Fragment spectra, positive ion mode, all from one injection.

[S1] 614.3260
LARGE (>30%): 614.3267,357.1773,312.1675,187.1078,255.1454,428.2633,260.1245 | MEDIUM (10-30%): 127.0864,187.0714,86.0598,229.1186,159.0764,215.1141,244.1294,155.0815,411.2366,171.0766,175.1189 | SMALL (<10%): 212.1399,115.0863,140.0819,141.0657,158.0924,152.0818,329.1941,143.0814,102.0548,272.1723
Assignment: Fragments with one fitting formula: 171.0766 C7H11N2O3+, 159.0764 C6H11N2O3+, 158.0924 C6H12N3O2+, 155.0815 C7H11N2O2+, 152.0818 C7H10N3O+, 143.0814 C6H11N2O2+, 141.0657 C6H9N2O2+, 140.0819 C6H10N3O+, 127.0864 C6H11N2O+, 115.0863 C5H11N2O+, 102.0548 C4H8NO2+, 86.0598 C4H8NO+. tR 1.4 min.

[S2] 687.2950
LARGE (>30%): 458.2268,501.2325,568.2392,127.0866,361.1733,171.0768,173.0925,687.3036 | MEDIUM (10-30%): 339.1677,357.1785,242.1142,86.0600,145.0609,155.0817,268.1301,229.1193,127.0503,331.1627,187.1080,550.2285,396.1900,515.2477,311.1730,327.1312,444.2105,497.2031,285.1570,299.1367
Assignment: Tentative formulas, best first: C37H44N4O7P+, score 0.18. Fragments with one fitting formula: 173.0925 C7H13N2O3+, 171.0768 C7H11N2O3+, 155.0817 C7H11N2O2+, 145.0609 C5H9N2O3+, 127.0866 C6H11N2O+, 127.0503 C5H7N2O2+, 86.0600 C4H8NO+. tR 1.3 min.

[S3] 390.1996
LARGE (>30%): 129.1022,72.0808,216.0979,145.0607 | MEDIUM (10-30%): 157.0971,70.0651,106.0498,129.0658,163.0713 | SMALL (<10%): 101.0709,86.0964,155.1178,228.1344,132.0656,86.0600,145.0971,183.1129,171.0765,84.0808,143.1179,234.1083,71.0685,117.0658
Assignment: C15H28N5O7+; most likely C15H27N5O7 as [M+H]+. No structure assigned. tR 1.2 min.
Peak assignments: m/z 228.1344 C10H18N3O3+; m/z 216.0979 C8H14N3O4+; m/z 183.1129 C9H15N2O2+; m/z 171.0765 C7H11N2O3+; m/z 163.0713 C5H11N2O4+; m/z 157.0971 C7H13N2O2+; m/z 155.1178 C8H15N2O+; m/z 145.0971 C6H13N2O2+; m/z 145.0607 C5H9N2O3+; m/z 132.0656 C5H10NO3+; m/z 129.1022 C6H13N2O+; m/z 129.0658 C5H9N2O2+; m/z 106.0498 C3H8NO3+; m/z 101.0709 C4H9N2O+; m/z 86.0964 C5H12N+; m/z 86.0600 C4H8NO+; m/z 84.0808 C5H10N+; m/z 72.0808 C4H10N+; m/z 70.0651 C4H8N+

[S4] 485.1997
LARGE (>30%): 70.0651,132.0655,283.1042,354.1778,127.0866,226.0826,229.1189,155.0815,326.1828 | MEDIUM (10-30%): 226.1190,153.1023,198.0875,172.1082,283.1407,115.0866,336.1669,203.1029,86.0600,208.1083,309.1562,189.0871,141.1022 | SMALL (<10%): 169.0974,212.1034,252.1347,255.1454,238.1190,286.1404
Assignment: Tentative formulas, best first: C19H29N6O9+, score 0.23. Fragments with one fitting formula: 172.1082 C7H14N3O2+, 169.0974 C8H13N2O2+, 155.0815 C7H11N2O2+, 153.1023 C8H13N2O+, 141.1022 C7H13N2O+, 132.0655 C5H10NO3+, 127.0866 C6H11N2O+, 115.0866 C5H11N2O+, 86.0600 C4H8NO+, 70.0651 C4H8N+. tR 1.2 min.

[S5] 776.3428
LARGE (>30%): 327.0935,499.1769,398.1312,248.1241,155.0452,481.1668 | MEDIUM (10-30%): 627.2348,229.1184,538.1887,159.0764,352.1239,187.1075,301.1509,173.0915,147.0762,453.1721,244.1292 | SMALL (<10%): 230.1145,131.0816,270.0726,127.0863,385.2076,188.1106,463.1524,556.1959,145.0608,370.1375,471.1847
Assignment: Fragments with one fitting formula: 173.0915 C7H13N2O3+, 159.0764 C6H11N2O3+, 155.0452 C6H7N2O3+, 147.0762 C5H11N2O3+, 145.0608 C5H9N2O3+, 131.0816 C5H11N2O2+, 127.0863 C6H11N2O+. tR 1.3 min.

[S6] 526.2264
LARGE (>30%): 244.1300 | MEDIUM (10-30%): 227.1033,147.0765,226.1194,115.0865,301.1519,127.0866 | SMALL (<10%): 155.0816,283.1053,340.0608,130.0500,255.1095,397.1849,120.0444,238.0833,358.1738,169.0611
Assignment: Fragments with one fitting formula: 155.0816 C7H11N2O2+, 147.0765 C5H11N2O3+, 130.0500 C5H8NO3+, 127.0866 C6H11N2O+, 115.0865 C5H11N2O+. tR 1.3 min.

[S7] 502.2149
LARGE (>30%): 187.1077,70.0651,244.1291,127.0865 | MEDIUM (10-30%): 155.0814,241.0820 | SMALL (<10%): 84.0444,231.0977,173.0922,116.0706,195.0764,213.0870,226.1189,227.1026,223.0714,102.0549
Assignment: Tentative formulas, best first: C20H32N5O10+, score 0.53. Top candidate: [M+H]+ of C20H31N5O10. If C20H32N5O10+: fragment formulas: 244.1291 C10H18N3O4+, 241.0820 C10H13N2O5+, 231.0977 C9H15N2O5+, 187.1077 C8H15N2O3+, 173.0922 C7H13N2O3+, 155.0814 C7H11N2O2+, 127.0865 C6H11N2O+, 84.0444 C4H6NO+, 70.0651 C4H8N+. tR 1.3 min.

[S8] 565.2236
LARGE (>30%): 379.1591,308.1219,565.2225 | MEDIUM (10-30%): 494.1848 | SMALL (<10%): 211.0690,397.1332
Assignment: C22H34N6NaO10+; most likely C22H34N6O10 as [M+Na]+. No structure assigned. Another ion of the same compound would help confirm this. tR 1.3 min.
Peak assignments: m/z 565.2225 C22H34N6NaO10+ (precursor); m/z 494.1848 C19H29N5NaO9+ (loss of C3H5NO); m/z 308.1219 C12H19N3NaO5+; m/z 211.0690 C7H12N2NaO4+

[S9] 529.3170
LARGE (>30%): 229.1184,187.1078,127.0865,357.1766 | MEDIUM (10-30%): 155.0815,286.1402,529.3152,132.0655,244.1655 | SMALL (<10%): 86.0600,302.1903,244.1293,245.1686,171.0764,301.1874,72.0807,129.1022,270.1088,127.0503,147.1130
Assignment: C23H42N7O7+; most likely C23H41N7O7 as [M+H]+. No structure assigned. What was isolated is the M+1 isotope of that ion. tR 1.2 min.

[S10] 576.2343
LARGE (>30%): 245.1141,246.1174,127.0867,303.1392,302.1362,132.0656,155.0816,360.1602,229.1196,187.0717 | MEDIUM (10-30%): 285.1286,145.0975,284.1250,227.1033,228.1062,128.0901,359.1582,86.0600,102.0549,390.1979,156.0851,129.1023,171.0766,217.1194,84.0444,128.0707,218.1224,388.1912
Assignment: Fragments with one fitting formula: 171.0766 C7H11N2O3+, 155.0816 C7H11N2O2+, 145.0975 C6H13N2O2+, 132.0656 C5H10NO3+, 129.1023 C6H13N2O+, 128.0707 C6H10NO2+, 127.0867 C6H11N2O+, 102.0549 C4H8NO2+, 86.0600 C4H8NO+, 84.0444 C4H6NO+. tR 1.3 min.

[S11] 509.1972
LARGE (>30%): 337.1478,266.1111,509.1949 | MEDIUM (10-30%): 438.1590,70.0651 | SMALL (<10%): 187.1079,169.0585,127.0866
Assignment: Tentative formulas, best first: C18H34N2NaO13+, score 0.10. Fragments with one fitting formula: 70.0651 C4H8N+. tR 1.3 min.

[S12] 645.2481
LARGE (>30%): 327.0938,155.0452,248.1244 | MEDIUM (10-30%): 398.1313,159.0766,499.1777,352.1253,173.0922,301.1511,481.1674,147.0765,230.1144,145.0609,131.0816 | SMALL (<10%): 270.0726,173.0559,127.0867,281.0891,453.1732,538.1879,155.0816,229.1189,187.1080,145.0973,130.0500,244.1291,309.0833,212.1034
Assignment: Fragments with one fitting formula: 173.0922 C7H13N2O3+, 173.0559 C6H9N2O4+, 159.0766 C6H11N2O3+, 155.0816 C7H11N2O2+, 155.0452 C6H7N2O3+, 147.0765 C5H11N2O3+, 145.0973 C6H13N2O2+, 145.0609 C5H9N2O3+, 131.0816 C5H11N2O2+, 130.0500 C5H8NO3+, 127.0867 C6H11N2O+. tR 1.3 min.

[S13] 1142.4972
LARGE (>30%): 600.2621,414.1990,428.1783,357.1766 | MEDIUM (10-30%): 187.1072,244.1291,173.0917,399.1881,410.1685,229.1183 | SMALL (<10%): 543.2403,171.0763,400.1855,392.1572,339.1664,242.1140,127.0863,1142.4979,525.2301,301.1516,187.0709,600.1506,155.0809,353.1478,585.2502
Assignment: Fragments with one fitting formula: 173.0917 C7H13N2O3+, 171.0763 C7H11N2O3+. tR 1.3 min.

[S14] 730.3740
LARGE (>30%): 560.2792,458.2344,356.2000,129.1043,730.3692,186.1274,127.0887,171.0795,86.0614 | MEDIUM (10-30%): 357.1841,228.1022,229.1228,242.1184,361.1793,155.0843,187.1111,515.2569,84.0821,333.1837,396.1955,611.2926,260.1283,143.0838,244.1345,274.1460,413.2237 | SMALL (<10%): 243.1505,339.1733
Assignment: Tentative formulas, best first: C46H52NO7+, score 0.13; C32H57N3NaO14+, score 0.08. tR 1.3 min.

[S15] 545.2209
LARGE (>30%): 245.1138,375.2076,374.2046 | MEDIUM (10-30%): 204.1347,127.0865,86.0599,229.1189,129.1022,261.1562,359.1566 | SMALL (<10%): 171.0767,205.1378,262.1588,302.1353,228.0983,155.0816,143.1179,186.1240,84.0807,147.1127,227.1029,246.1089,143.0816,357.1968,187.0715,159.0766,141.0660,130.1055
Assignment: Tentative formulas, best first: C21H33N6O11+, score 0.23. Fragments with one fitting formula: 171.0767 C7H11N2O3+, 155.0816 C7H11N2O2+, 147.1127 C6H15N2O2+, 143.1179 C7H15N2O+, 143.0816 C6H11N2O2+, 129.1022 C6H13N2O+, 127.0865 C6H11N2O+, 86.0599 C4H8NO+, 84.0807 C5H10N+. tR 1.2 min.

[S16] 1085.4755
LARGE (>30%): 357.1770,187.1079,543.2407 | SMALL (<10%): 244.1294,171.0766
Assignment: C44H69N12O20+; most likely C22H34N6O10 as [2M+H]+. No structure assigned. Another ion of the same compound would help confirm this. tR 1.3 min.
Peak assignments: m/z 244.1294 C10H18N3O4+; m/z 187.1079 C8H15N2O3+; m/z 171.0766 C7H11N2O3+

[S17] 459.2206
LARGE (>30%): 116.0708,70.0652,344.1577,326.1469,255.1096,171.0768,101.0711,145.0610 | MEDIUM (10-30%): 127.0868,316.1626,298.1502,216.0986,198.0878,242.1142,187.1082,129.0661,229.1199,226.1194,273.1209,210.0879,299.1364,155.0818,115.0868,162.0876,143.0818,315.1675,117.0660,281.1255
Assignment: Ion formula probably C18H31N6O8+. tR 1.3 min.
Peak assignments: m/z 326.1469 C13H20N5O5+; m/z 316.1626 C12H22N5O5+; m/z 299.1364 C14H21NO6+•; m/z 273.1209 C12H19NO6+•; m/z 255.1096 C10H15N4O4+; m/z 242.1142 C10H16N3O4+; m/z 229.1199 C11H13N6+; m/z 226.1194 C10H16N3O3+; m/z 216.0986 C8H14N3O4+; m/z 210.0879 C9H12N3O3+; m/z 198.0878 C8H12N3O3+; m/z 187.1082 C8H15N2O3+; m/z 171.0768 C7H11N2O3+; m/z 162.0876 C5H12N3O3+; m/z 155.0818 C7H11N2O2+; m/z 145.0610 C5H9N2O3+; m/z 143.0818 C6H11N2O2+; m/z 129.0661 C5H9N2O2+; m/z 127.0868 C6H11N2O+; m/z 117.0660 C4H9N2O2+; m/z 116.0708 C5H10NO2+; m/z 115.0868 C5H11N2O+; m/z 101.0711 C4H9N2O+; m/z 70.0652 C4H8N+

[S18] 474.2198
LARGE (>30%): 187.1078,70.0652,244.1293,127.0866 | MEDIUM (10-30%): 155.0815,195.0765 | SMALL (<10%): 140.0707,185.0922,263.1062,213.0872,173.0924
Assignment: Tentative formulas, best first: C19H32N5O9+, score 0.54. Top candidate: [M+H]+ of C19H31N5O9. If C19H32N5O9+: assigned ions: 244.1293 C10H18N3O4+, 195.0765 C9H11N2O3+, 187.1078 C8H15N2O3+, 185.0922 C8H13N2O3+, 155.0815 C7H11N2O2+, 140.0707 C7H10NO2+, 127.0866 C6H11N2O+, 70.0652 C4H8N+. tR 1.3 min.

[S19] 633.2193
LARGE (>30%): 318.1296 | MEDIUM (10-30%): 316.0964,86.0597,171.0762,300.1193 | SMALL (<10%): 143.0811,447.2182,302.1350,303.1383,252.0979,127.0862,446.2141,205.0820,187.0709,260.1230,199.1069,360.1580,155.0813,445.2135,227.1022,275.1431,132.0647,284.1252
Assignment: Fragments with one fitting formula: 171.0762 C7H11N2O3+, 143.0811 C6H11N2O2+, 86.0597 C4H8NO+. tR 1.3 min.

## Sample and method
Source: Burkholderia
Acquired on: Orbitrap ID-X
Sample metadata: method: Orbitrap ID-X LC-MS/MS; medium: 2S4G; extract: methanol pellet extraction
Project: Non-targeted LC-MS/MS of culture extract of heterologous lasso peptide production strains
